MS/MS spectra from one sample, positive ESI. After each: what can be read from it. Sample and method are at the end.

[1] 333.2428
Mz=96.0870; rel=53
Mz=105.0726; rel=53
Mz=119.0867; rel=56
Mz=121.0958; rel=70
Mz=131.0850; rel=61; ann=C10H11+
Mz=133.1012; rel=113; ann=C10H13+
Mz=135.1157; rel=102
Mz=145.1021; rel=187; ann=C11H13+ (C10H20O3 lost)
Mz=147.0775; rel=68
Mz=147.1156; rel=252
Mz=148.1201; rel=107
Mz=155.0857; rel=66; ann=C12H11+ (C9H22O3 lost)
Mz=157.1027; rel=148
Mz=159.1176; rel=262; ann=C12H15+ (C9H18O3 lost)
Mz=161.1343; rel=220
Mz=169.1071; rel=117
Mz=171.1160; rel=103; ann=C13H15+ (C8H18O3 lost)
Mz=173.1324; rel=225; ann=C13H17+ (C8H16O3 lost)
Mz=187.1490; rel=69; ann=C14H19+ (C7H14O3 lost)
Mz=197.1345; rel=115
Mz=199.1450; rel=58
Mz=209.1338; rel=73
Mz=225.1672; rel=88
Mz=229.1546; rel=58
Mz=237.1638; rel=96; ann=C18H21+ (C3H12O3 lost)
Mz=243.1507; rel=87
Mz=253.1928; rel=76
Mz=255.2107; rel=1000; ann=C19H27+ (C2H6O3 lost)
Mz=256.2161; rel=168
Mz=267.2092; rel=91
Mz=273.2228; rel=369
Mz=279.2087; rel=63
Mz=285.2199; rel=57
Mz=297.2212; rel=209; ann=C21H29O+ (2 H2O lost)
Mz=302.1599; rel=57
Mz=315.2293; rel=133
Result: Ion formula C21H33O3+; adduct and structure open. This scan alone may not settle the call. RT = 4.2 min.
Structure candidates for C21H32O3 [M+H]+, most likely first: 17-Hydroxypregnane-3,20-dione, CC(=O)C1(O)CCC2C3CCC4CC(=O)CCC4(C)C3CCC21C 6%; CC12CCC(O)CC1=CCC1C2CCC2(C)C1CCC21OC1CO 4%; CC(=O)C12OC1CC1C3CCC4CC(O)CCC4(C)C3CCC12C 4%; Epiandrosterone acetate, CC(=O)OC1CCC2(C)C(CCC3C4CCC(=O)C4(C)CCC32)C1 3%; not listed 83%

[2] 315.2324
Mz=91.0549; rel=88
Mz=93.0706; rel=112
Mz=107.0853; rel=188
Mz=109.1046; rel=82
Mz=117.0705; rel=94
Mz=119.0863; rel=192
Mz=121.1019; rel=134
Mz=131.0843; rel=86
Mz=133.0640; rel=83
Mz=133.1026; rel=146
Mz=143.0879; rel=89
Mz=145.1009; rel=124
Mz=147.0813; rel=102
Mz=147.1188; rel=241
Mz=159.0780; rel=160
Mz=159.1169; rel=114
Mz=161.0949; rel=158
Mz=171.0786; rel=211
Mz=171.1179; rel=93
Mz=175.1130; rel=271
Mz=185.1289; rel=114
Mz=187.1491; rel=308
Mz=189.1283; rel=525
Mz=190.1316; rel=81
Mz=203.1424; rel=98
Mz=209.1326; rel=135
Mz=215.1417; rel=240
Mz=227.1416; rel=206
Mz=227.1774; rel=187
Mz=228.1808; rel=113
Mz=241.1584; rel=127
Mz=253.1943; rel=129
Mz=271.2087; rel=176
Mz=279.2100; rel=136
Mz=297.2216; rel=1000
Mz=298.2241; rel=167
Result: Precursor loses H2O to 297.2216. By mass alone: 159.1169 C12H15+, 145.1009 C11H13+, 117.0705 C9H9+, 107.0853 C8H11+. RT = 4.9 min

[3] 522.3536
Mz=104.1083; rel=259
Mz=182.8870; rel=53
Mz=184.0736; rel=1000; ann=C5H15NO4P+
Mz=522.3506; rel=135; ann=C26H53NO7P+ precursor
Result: Ion formula C26H53NO7P+; adduct and structure open. Class: Glycerophospholipids. This scan alone may not settle the call. RT = 6.7 min

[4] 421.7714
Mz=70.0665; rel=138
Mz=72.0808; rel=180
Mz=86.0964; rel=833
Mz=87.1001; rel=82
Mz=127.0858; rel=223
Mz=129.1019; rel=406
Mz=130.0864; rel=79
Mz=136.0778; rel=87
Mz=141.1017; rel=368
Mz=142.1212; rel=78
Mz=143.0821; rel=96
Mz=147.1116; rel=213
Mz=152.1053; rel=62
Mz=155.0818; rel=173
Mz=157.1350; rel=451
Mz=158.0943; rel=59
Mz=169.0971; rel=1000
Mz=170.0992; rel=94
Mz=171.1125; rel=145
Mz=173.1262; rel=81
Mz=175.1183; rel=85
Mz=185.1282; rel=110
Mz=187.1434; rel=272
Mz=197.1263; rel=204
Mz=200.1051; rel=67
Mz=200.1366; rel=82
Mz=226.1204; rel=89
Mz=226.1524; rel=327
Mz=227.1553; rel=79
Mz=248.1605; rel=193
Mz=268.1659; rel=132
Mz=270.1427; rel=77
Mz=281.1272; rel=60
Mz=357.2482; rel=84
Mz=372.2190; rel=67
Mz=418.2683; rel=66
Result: By mass alone: 171.1125 C8H15N2O2+, 169.0971 C8H13N2O2+, 155.0818 C7H11N2O2+, 143.0821 C6H11N2O2+, 130.0864 C6H12NO2+, 129.1019 C6H13N2O+, 86.0964 C5H12N+, 72.0808 C4H10N+. RT = 3.3 min

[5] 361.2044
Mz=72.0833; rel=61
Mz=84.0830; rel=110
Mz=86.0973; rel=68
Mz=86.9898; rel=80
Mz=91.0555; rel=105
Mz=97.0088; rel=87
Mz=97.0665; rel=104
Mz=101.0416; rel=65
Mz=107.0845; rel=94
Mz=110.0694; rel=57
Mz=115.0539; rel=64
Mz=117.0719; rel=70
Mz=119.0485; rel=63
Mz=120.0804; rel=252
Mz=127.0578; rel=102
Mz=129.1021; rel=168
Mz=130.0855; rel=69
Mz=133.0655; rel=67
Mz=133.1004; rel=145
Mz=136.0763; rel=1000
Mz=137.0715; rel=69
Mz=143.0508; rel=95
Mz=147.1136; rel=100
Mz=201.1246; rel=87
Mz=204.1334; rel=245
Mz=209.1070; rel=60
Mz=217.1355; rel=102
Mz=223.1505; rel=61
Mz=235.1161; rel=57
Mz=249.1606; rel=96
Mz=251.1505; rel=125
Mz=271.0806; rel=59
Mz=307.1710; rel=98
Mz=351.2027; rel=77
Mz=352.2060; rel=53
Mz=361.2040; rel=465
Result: By mass alone: 137.0715 C7H9N2O+, 136.0763 C8H10NO+, 129.1021 C6H13N2O+, 120.0804 C8H10N+, 115.0539 C9H7+. RT = 3.2 min

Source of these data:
Organism or sample type: Acinonyx jubatus
Instrument: maXis
Sample metadata: material: feces; time: DAY 6; method: C18 positive ESI maXis; treatment: diet change to new meat diet; health: healthy
Study: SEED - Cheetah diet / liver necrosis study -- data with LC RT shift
